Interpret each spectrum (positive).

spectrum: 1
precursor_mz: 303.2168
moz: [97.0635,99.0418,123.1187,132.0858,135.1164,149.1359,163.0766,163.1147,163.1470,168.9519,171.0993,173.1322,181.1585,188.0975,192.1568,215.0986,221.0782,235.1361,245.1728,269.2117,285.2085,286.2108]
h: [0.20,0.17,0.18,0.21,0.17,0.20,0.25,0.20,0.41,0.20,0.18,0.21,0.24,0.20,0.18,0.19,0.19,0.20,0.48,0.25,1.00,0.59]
Ion formula probably C16H31O5+. Some main peaks are unassigned, so the spectrum may be mixed. Retention time: 5.0 min.

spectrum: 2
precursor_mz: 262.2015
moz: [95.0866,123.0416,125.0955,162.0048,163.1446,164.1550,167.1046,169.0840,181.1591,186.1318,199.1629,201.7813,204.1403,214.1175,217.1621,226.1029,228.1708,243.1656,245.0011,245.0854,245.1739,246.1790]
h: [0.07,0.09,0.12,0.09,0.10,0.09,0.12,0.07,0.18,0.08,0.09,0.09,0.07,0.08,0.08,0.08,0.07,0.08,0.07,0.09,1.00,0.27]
Ion formula probably C13H28NO4+. Estimated probability 0.85. Retention time: 4.7 min.
Assigned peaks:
- 245.1739 = C13H25O4+
- 125.0955 = C8H13O+

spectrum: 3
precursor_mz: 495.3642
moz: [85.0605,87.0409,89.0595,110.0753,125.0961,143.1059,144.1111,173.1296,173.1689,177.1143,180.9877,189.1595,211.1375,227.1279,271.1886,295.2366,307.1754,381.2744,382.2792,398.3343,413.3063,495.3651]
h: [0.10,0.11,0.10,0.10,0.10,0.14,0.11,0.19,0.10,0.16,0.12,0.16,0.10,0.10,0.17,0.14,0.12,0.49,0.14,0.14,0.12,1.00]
Low-mass fragments fit 125.0961 C8H13O+, 89.0595 C4H9O2+. Possible markers: 89.0595 (polyethylene glycol unit). No confident formula. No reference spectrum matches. Retention time: 8.0 min.

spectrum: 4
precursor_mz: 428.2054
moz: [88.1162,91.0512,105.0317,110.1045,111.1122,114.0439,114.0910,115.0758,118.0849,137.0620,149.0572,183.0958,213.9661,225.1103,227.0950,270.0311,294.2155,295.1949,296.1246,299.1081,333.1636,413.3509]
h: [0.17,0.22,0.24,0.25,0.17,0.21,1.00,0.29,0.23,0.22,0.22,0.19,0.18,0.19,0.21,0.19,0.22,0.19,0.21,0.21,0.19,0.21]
Low-mass fragments fit 118.0849 C5H12NO2+, 115.0758 C6H11O2+. No confident formula. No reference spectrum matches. Retention time: 1.6 min.

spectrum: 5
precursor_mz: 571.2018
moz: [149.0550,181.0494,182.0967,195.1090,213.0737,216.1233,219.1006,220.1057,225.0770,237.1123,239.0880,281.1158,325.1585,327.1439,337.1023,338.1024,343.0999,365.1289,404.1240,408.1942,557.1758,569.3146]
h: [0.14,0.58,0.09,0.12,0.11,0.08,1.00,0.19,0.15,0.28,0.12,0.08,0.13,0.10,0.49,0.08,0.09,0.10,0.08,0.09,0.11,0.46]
No confident formula. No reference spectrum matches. Retention time: 2.8 min.

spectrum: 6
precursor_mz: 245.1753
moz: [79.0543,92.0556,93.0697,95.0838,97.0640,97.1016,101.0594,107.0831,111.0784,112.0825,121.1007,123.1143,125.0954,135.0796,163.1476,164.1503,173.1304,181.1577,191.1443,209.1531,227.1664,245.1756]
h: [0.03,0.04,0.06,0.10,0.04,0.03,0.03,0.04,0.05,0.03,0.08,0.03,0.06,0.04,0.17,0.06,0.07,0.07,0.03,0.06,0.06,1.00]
Precursor loses 2 H2O to 209.1531, CH2O2 + H2O to 181.1577. Low-mass fragments fit 97.1016 C7H13+. No confident formula. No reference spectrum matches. Retention time: 4.7 min.

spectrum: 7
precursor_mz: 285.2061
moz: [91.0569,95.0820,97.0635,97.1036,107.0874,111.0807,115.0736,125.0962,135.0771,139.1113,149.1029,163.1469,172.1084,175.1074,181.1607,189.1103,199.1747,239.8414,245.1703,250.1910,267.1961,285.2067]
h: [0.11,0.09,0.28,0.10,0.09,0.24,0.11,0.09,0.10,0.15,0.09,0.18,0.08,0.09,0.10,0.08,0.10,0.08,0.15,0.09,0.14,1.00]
Ion formula C16H29O4+; adduct and structure open. Retention time: 4.9 min.

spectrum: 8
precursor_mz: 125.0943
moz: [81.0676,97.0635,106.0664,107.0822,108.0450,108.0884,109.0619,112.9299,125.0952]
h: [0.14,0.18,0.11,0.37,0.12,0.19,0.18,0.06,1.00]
Precursor loses H2O to 107.0822, C2H4 to 97.0635. No confident formula. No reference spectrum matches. Retention time: 1.0 min.

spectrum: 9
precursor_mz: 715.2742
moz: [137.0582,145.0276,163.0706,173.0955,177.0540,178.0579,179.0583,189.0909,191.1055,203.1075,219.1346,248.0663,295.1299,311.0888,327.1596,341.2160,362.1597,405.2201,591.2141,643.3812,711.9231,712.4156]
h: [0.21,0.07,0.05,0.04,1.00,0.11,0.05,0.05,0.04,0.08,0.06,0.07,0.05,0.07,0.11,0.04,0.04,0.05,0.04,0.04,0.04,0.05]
[M+H]+ of C40H42O12; best candidate, uncertain: COc1cc(C=CC(=O)OCC(Cc2ccc(O)c(OC)c2)C(COC(=O)C=Cc2ccc(O)c(OC)c2)Cc2ccc(O)c(OC)c2)ccc1O. Likely class: Dibenzylbutane lignans. Estimated probability 0.67. Retention time: 5.3 min.
Possible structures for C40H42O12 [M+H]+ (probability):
- COc1cc(C=CC(=O)OCC(Cc2ccc(O)c(OC)c2)C(COC(=O)C=Cc2ccc(O)c(OC)c2)Cc2ccc(O)c(OC)c2)ccc1O (0.67)
- COc1ccc(C=CC(=O)OCC(Cc2ccc(O)c(OC)c2)C(COC(=O)C=Cc2ccc(O)c(OC)c2)Cc2ccc(O)c(OC)c2)cc1O (0.04)
- something else (0.29)
Assigned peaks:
- 405.2201 = C30H29O+
- 327.1596 = C20H23O4+
- 311.0888 = C18H15O5+
- 295.1299 = C19H19O3+
- 191.1055 = C12H15O2+
- 189.0909 = C12H13O2+
- 177.0540 = C10H9O3+
- 173.0955 = C12H13O+
- 145.0276 = C9H5O2+
- 137.0582 = C8H9O2+

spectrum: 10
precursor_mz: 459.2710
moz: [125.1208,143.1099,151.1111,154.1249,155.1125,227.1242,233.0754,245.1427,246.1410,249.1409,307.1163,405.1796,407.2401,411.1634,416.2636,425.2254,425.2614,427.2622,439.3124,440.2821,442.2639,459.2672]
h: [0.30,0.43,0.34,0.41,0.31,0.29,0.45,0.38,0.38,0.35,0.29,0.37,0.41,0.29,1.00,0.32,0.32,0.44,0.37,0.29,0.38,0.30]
Precursor loses HNCO to 416.2636. No confident formula. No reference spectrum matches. Retention time: 4.0 min.

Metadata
Organism: Homo sapiens
Mass spectrometer: maXis
Preparation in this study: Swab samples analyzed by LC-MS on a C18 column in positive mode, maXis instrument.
Method: C18 column, positive mode, maXis
Material: skin swab, navel
Study: Surferbiome London
Tags: surferbiome, american gut
MassIVE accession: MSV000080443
